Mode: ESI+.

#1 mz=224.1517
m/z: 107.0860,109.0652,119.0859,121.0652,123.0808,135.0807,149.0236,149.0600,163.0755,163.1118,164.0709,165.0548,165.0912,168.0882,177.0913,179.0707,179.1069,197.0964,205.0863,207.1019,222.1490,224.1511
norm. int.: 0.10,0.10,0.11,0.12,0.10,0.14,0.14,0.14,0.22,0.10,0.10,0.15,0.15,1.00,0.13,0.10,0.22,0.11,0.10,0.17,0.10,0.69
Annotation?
Ion formula probably C10H18N5O+. This scan alone may not settle the call. RT = 283 s

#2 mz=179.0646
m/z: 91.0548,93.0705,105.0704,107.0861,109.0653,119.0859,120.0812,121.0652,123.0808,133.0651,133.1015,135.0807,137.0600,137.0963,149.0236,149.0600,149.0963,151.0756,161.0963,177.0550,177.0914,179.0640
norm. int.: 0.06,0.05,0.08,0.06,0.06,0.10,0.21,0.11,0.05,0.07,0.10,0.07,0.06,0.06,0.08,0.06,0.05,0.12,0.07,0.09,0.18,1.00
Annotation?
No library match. No formula scored well. Fragments with one fitting formula: 120.0812 C8H10N+, 119.0859 C9H11+, 105.0704 C8H9+. Possible markers: 120.0812 (phenylalanine immonium). RT = 280 s

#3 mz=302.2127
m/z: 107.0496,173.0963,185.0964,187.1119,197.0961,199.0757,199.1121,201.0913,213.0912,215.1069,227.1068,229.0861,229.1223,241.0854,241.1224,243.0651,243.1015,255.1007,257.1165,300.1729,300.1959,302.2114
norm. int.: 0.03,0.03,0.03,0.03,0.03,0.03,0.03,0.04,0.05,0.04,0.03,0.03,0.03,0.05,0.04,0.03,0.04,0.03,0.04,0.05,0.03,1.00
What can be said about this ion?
Ion formula probably C19H28NO2+. Another ion of the same compound would help confirm this. RT = 284 s

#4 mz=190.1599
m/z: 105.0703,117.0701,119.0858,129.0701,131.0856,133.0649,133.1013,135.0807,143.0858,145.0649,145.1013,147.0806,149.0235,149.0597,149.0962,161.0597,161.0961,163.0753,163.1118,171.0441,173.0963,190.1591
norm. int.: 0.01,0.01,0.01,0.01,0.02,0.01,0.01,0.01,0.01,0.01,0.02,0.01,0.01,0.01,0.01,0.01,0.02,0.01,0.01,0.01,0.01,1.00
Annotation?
Ion formula probably C13H20N+. RT = 284 s

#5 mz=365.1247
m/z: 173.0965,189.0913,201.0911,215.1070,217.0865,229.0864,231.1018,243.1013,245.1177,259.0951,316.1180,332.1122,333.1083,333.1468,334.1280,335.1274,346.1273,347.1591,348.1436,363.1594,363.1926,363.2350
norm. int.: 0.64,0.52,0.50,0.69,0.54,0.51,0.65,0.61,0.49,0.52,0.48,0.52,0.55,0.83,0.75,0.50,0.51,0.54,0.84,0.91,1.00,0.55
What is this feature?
The ion is C18H21O8+. This scan alone may not settle the call. RT = 278 s

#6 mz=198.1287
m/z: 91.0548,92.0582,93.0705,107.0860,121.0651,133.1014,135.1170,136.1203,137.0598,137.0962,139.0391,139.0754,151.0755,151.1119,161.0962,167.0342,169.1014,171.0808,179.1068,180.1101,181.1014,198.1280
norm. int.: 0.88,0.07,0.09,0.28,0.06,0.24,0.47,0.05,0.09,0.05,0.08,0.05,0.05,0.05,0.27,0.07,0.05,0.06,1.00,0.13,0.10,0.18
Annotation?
The ion is C14H16N+. RT = 288 s

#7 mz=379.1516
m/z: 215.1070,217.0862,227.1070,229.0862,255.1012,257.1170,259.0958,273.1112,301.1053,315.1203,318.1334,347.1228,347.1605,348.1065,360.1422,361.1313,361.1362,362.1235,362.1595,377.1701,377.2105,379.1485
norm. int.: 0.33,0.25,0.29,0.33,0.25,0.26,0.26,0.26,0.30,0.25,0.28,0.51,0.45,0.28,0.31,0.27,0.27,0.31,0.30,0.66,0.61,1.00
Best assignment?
Probably not a sample metabolite as such: calcium adduct ion, CaC15H28N2O5Na+. Confidence 0.61. RT = 282 s

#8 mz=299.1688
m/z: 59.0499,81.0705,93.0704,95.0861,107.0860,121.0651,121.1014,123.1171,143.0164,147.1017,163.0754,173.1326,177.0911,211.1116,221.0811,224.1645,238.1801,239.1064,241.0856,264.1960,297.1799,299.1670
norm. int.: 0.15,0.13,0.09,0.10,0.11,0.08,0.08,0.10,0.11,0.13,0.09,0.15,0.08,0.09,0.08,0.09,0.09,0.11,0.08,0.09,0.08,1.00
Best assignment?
Ion formula probably C16H27O3S+. Confidence 0.56. RT = 285 s

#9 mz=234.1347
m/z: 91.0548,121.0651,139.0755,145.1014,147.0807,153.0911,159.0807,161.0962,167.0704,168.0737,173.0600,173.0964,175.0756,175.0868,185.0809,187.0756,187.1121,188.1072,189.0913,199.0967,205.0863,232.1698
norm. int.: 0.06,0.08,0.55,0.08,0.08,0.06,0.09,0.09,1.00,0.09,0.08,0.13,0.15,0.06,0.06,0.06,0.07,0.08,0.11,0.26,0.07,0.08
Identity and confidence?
Ion formula probably C10H20NO5+. Confidence 0.89. RT = 280 s

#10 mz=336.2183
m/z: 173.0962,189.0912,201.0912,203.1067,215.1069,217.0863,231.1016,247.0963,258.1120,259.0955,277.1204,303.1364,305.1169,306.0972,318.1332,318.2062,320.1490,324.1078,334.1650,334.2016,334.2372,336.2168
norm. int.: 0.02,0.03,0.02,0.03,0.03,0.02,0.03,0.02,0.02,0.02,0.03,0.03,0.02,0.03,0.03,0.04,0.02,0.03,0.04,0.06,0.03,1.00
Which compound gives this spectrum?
The ion is C19H30NO4+. RT = 283 s

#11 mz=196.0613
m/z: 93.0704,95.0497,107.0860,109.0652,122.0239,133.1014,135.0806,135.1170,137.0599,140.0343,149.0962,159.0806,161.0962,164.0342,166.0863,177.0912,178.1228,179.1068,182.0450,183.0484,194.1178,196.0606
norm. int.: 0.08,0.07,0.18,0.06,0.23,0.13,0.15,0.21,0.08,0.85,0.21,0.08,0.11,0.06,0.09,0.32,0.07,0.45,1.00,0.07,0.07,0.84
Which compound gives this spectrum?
Likely formula C9H9NO4 ([M+H]+, ion C9H10NO4+). Confidence 0.86. RT = 284 s

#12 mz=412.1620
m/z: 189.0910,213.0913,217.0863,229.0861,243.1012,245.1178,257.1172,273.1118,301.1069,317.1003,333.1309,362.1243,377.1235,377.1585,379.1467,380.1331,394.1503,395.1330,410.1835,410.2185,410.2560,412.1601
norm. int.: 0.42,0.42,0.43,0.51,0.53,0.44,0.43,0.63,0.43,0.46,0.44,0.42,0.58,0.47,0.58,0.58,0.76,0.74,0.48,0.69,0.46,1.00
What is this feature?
Ion formula probably C19H26NO9+. Confidence 0.57. RT = 286 s

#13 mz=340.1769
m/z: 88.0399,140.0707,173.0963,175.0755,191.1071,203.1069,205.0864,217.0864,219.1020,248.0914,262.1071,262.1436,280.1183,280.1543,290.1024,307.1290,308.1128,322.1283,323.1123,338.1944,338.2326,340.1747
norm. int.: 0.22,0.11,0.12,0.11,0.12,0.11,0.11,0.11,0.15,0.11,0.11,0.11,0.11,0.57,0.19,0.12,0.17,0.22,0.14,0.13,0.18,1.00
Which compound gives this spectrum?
Ion formula probably C17H26NO6+. Confidence 0.72. RT = 286 s

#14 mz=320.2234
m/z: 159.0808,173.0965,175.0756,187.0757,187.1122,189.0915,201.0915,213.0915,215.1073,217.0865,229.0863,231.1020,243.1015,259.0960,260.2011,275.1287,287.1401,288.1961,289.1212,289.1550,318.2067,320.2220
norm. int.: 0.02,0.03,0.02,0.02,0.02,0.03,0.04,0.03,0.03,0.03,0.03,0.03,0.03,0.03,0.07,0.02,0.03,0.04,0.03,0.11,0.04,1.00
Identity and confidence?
Ion formula probably C19H30NO3+. RT = 287 s

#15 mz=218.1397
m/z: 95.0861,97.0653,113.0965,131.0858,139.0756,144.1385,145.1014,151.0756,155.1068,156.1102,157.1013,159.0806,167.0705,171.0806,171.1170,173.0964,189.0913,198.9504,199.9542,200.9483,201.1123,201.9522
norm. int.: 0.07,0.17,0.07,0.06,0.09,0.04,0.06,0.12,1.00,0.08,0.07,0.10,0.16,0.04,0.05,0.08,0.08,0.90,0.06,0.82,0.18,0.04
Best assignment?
Likely formula C10H16O4 ([M+NH4]+, ion C10H20NO4+). Some main peaks are unassigned, so the spectrum may be mixed. RT = 278 s

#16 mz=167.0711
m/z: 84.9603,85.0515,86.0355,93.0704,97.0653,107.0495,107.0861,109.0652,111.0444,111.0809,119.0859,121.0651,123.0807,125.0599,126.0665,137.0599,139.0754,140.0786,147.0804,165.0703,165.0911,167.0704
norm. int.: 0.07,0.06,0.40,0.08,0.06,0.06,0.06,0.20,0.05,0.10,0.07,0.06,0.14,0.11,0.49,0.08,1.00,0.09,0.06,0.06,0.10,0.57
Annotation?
Likely formula C9H10O3 ([M+H]+, ion C9H11O3+). Confidence 0.78. RT = 279 s

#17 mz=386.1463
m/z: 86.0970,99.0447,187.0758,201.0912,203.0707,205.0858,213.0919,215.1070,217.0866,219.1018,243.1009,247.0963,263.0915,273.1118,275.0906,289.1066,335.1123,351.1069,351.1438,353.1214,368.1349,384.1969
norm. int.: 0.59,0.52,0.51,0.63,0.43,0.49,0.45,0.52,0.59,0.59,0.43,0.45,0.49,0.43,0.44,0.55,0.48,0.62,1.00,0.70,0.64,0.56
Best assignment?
Ion formula probably C17H24NO9+. Confidence 0.59. RT = 279 s

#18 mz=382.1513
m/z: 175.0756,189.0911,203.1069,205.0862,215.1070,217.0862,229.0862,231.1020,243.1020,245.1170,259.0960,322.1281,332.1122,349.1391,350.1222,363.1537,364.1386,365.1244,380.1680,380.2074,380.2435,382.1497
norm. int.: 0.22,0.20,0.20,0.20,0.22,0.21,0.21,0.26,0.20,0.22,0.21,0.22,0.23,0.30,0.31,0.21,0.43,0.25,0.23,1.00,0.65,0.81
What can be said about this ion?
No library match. No formula scored well. Mass differences fit NH3 to 365.1244, C2H4O2 to 322.1281. RT = 278 s

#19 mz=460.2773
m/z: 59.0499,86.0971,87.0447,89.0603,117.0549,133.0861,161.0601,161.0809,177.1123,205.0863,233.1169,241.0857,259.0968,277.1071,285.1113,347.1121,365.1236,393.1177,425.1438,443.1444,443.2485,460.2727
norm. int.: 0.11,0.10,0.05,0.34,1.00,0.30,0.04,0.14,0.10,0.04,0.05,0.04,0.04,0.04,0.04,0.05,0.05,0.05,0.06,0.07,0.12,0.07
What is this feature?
[M+NH4]+ of C19H38O11; best candidate, uncertain: COC(=O)COCCOCCOCCOCCOCCOCCOCCOCCO. Class: Carboxylic acids and derivatives. Confidence 0.70. RT = 283 s.
Chance of each structure for C19H38O11 [M+NH4]+: COC(=O)COCCOCCOCCOCCOCCOCCOCCOCCO (0.70) | O=C(O)CCOCCOCCOCCOCCOCCOCCOCCOCCO (0.05) | something else (0.25)

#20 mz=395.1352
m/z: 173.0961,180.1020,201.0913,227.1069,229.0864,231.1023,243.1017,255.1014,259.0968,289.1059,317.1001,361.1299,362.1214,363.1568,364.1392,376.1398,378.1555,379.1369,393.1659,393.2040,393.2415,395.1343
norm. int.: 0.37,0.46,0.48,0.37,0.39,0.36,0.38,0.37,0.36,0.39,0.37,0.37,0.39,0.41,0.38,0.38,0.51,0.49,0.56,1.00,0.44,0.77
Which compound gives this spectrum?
Likely formula C19H22O9 ([M+H]+, ion C19H23O9+). RT = 286 s

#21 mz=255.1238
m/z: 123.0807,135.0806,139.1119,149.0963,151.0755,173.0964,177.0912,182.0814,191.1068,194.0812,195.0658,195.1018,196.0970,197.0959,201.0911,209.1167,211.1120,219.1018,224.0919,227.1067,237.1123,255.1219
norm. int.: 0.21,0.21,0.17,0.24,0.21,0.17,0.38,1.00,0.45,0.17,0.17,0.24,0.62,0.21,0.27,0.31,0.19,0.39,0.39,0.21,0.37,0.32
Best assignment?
Likely formula C13H18O5 ([M+H]+, ion C13H19O5+). Confidence 0.83. RT = 286 s

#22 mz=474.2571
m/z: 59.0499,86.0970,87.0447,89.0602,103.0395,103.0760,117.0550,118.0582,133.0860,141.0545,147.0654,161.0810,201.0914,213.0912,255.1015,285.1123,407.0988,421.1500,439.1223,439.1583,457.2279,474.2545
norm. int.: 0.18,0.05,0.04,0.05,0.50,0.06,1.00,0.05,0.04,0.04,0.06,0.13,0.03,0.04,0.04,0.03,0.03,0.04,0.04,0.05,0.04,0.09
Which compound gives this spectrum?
[M+NH4]+ of C19H36O12; best candidate, uncertain: COC(=O)COCCOCCOCCOCCOCCOCCOCCOCC(=O)O. Class: Carboxylic acids and derivatives. Confidence 0.68. RT = 287 s.
Chance of each structure for C19H36O12 [M+NH4]+: COC(=O)COCCOCCOCCOCCOCCOCCOCCOCC(=O)O (0.68) | something else (0.32)

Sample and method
Listed for the study as a whole: Synechococcus, environmental samples
Mass spectrometer: Q Exactive HF-X
Preparation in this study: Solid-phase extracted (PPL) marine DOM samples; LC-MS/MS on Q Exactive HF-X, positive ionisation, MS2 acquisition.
Method: positive mode, MS2, Q Exactive HF-X
Project: DOM Interlab-LCMS 2021 - lab 18
Keywords: DOM, Interlab LCMS
MassIVE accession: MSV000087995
